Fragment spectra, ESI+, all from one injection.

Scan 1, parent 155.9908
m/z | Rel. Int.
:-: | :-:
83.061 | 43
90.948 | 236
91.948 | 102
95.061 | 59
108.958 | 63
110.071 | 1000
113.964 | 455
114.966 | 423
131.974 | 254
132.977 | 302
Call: Likely inorganic or metal-containing ion. tR 0.6 min.

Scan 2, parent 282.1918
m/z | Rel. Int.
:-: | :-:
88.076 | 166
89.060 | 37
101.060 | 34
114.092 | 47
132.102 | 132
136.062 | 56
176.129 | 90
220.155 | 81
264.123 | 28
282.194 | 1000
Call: Formula candidates: C12H28NO6+, score 0.85. Under C12H28NO6+: assigned ions: 220.155 C10H22NO4+, 176.129 C8H18NO3+, 132.102 C6H14NO2+, 114.092 C6H12NO+, 101.060 C5H9O2+, 89.060 C4H9O2+, 88.076 C4H10NO+. tR 0.7 min.

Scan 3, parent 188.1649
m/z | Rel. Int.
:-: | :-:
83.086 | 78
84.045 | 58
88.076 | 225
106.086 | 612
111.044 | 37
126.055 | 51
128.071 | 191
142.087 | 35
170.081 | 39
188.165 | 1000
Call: [M+H]+ of C10H21NO2; best candidate, uncertain: Cyclohexyldiethanolamine, OCCN(CCO)C1CCCCC1. Likely class: Organonitrogen compounds. tR 0.7 min.
Assigned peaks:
- 188.165 = precursor
- 106.086 = C4H12NO2+ loss of C6H10
- 88.076 = C4H10NO+
- 84.045 = C4H6NO+
- 83.086 = C6H11+
Ranked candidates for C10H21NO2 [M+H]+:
- Cyclohexyldiethanolamine, OCCN(CCO)C1CCCCC1 67%
- something else 33%

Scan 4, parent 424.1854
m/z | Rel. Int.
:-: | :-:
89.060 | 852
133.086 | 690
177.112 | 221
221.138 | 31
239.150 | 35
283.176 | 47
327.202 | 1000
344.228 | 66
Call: [M+NH4]+ of C14H30O11S; best candidate, uncertain: O=S(=O)(O)OCCOCCOCCOCCOCCOCCOCCO. Likely class: Organic sulfuric acids and derivatives. tR 0.7 min.
Assigned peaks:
- 327.202 = C14H31O8+ loss of H3NO3S
- 283.176 = C12H27O7+
- 177.112 = C8H17O4+
- 89.060 = C4H9O2+
Ranked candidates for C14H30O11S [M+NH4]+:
- O=S(=O)(O)OCCOCCOCCOCCOCCOCCOCCO 69%
- something else 31%

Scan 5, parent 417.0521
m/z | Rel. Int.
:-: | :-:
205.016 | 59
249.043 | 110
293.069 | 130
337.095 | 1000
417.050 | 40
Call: Formula candidates: C20H14N2NaO5S+, score 0.39; C16H18ClN2O7S+, score 0.24. Precursor loses SO3 to 337.095. tR 2.4 min.

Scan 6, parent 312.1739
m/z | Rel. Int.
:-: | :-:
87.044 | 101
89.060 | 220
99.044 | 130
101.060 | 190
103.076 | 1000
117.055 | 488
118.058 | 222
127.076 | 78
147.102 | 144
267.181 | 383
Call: Tentative composition C13H27O8+. What was isolated is the M+1 isotope of that ion. tR 3.8 min.

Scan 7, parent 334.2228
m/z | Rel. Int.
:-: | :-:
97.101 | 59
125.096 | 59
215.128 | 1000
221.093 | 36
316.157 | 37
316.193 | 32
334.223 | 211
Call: C16H32NO6+; most likely C16H28O6 as [M+NH4]+. No structure assigned. tR 4.3 min.
Assigned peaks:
- 334.223 = precursor
- 215.128 = C11H19O4+
- 125.096 = C8H13O+
- 97.101 = C7H13+

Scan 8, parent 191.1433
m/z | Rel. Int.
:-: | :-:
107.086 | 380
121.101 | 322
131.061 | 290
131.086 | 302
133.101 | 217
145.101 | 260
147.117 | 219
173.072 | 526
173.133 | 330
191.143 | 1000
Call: Ion formula C13H19O+; adduct and structure open. tR 5.2 min.
Assigned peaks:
- 191.143 = precursor
- 173.133 = C13H17+ loss of H2O
- 147.117 = C11H15+ loss of C2H4O
- 145.101 = C11H13+ loss of C2H6O
- 131.086 = C10H11+ loss of C3H8O
- 121.101 = C9H13+ loss of C4H6O
- 107.086 = C8H11+ loss of C5H8O

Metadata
Source given for the study: environmental samples
MS platform: Q Exactive
Material: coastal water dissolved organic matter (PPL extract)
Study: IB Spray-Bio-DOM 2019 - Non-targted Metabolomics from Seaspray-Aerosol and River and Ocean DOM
